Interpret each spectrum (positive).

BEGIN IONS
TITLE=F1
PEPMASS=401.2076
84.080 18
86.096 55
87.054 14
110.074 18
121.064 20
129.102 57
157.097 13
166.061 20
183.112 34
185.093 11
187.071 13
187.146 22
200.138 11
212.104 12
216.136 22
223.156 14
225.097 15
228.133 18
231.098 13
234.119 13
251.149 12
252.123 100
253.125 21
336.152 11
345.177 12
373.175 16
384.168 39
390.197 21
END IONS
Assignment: Mass differences fit C2H4 to 373.175. Small ions: 129.102 C6H13N2O+, 86.096 C5H12N+, 84.080 C5H10N+. Possible markers: 86.096 (leucine or isoleucine immonium), 84.080 (lysine or pipecolate immonium). No formula scored well. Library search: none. RT 58 s.

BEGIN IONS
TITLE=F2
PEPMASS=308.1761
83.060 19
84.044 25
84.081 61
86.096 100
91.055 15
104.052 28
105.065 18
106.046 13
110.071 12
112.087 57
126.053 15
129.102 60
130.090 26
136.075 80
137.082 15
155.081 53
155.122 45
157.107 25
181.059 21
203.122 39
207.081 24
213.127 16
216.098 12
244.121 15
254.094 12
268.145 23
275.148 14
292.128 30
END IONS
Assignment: Ion formula probably C19H22N3O+. Estimated probability 0.54. RT 58 s.
Fragment ions: 268.145: C16H18N3O+ (C3H4 lost); 213.127: C15H17O+ (C4H5N3 lost); 207.081: C15H11O+; 136.075: C8H10NO+; 129.102: C6H13N2O+; 112.087: C5H10N3+; 110.071: C5H8N3+; 86.096: C5H12N+; 84.081: C5H10N+; 84.044: C4H6NO+; 83.060: C4H7N2+

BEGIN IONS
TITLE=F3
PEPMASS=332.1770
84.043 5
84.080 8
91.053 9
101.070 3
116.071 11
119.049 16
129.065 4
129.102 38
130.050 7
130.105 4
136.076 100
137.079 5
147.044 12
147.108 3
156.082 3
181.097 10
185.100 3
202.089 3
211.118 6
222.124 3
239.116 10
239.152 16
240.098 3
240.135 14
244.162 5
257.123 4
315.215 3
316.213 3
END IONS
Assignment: Small ions: 136.076 C8H10NO+, 130.050 C5H8NO3+, 129.102 C6H13N2O+, 116.071 C5H10NO2+, 91.053 C7H7+, 84.080 C5H10N+. Possible markers: 136.076 (tyrosine immonium). No formula scored well. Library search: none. RT 60 s.

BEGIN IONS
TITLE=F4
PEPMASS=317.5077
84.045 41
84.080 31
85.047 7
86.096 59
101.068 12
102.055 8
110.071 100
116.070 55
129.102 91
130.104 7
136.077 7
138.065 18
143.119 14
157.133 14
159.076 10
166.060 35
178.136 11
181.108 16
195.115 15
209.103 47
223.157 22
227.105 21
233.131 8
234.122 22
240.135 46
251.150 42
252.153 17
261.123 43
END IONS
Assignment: Small ions: 116.070 C5H10NO2+, 110.071 C5H8N3+, 102.055 C4H8NO2+, 86.096 C5H12N+, 84.080 C5H10N+, 84.045 C4H6NO+. Possible markers: 110.071 (histidine immonium), 86.096 (leucine or isoleucine immonium), 84.080 (lysine or pipecolate immonium). No formula scored well. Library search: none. RT 60 s.

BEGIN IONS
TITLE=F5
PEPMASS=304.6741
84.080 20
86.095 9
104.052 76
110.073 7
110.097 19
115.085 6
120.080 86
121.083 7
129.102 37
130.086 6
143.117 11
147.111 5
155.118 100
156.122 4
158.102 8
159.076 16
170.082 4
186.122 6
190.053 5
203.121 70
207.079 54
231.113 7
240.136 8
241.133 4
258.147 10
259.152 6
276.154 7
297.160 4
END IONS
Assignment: Small ions: 84.080 C5H10N+. Possible markers: 84.080 (lysine or pipecolate immonium). No formula scored well. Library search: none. RT 62 s.

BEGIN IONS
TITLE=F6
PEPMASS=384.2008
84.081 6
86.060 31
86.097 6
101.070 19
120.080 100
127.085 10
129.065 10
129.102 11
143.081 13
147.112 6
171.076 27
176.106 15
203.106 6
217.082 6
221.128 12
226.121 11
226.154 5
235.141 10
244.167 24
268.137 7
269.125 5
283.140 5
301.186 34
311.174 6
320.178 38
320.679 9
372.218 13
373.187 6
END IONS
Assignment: Small ions: 147.112 C6H15N2O2+, 143.081 C6H11N2O2+, 129.065 C5H9N2O2+, 120.080 C8H10N+, 101.070 C4H9N2O+, 86.097 C5H12N+, 86.060 C4H8NO+, 84.081 C5H10N+. Possible markers: 120.080 (phenylalanine immonium). No formula scored well. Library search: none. RT 64 s.

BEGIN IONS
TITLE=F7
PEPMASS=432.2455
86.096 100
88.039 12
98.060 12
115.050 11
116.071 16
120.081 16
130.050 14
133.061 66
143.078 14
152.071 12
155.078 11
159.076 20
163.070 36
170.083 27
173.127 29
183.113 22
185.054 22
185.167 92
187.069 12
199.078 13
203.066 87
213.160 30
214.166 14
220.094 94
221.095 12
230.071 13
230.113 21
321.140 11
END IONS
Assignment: Ion formula probably C18H34N5O7+. Estimated probability 0.52. RT 65 s.
Fragment ions: 321.140: C11H21N4O7+; 230.113: C9H16N3O4+; 230.071: C15H8N3+; 213.160: C11H21N2O2+; 203.066: C7H11N2O5+; 187.069: C5H9N5O3+•; 185.054: C7H9N2O4+; 183.113: C9H15N2O2+; 173.127: C8H17N2O2+; 170.083: C11H10N2+•; 163.070: C5H11N2O4+; 159.076: C6H11N2O3+; 152.071: C8H10NO2+; 133.061: C4H9N2O3+; 130.050: C5H8NO3+; 120.081: C8H10N+; 116.071: C5H10NO2+; 115.050: C4H7N2O2+; 98.060: C5H8NO+; 88.039: C3H6NO2+; 86.096: C5H12N+

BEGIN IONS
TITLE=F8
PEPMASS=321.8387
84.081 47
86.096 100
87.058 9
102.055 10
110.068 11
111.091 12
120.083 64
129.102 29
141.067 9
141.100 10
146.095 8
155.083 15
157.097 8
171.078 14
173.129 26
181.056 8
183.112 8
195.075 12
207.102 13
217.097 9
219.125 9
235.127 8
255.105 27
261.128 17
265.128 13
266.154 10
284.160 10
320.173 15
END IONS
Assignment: Small ions: 111.091 C6H11N2+, 102.055 C4H8NO2+, 86.096 C5H12N+, 84.081 C5H10N+. Possible markers: 86.096 (leucine or isoleucine immonium), 84.081 (lysine or pipecolate immonium). No formula scored well. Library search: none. RT 70 s.

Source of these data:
Source given for the study: multiple bacteria species
Instrument: maXis
This injection: method: polar C18 reverse phase, positive ESI, maXis Q-ToF; strain: Clostridium sp. 7_2_43FAA; extract: methanol; medium: fecal culture medium with bile salts; time: 72 h anaerobic incubation; material: bacterial culture
Project: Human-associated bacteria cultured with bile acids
